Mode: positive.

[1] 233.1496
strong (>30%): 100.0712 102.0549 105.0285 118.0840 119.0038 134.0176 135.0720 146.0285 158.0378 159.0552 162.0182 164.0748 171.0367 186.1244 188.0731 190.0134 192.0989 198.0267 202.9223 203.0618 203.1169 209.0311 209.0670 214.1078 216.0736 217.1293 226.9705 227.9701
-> Tentative composition C10H21N2O4+. This scan alone may not settle the call. It comes off at 0.6 min.

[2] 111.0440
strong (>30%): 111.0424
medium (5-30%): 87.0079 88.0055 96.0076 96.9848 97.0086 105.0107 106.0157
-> Tentative composition C6H7O2+. This scan alone may not settle the call. It comes off at 0.7 min.

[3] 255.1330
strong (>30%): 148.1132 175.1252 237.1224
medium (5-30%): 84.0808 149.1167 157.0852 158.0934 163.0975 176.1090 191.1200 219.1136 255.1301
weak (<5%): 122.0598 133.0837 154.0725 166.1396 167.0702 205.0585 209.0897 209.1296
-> The ion is C12H19N2O4+. This scan alone may not settle the call. It comes off at 0.7 min.

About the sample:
Organism: Homo sapiens
Acquired on: maXis
Preparation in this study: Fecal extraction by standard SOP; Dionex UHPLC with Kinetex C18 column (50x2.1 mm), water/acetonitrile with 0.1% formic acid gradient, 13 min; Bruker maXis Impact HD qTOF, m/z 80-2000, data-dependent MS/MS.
Material: feces
Study: Danone fermentation study
Tags: fecal, fermentation, fermented foods
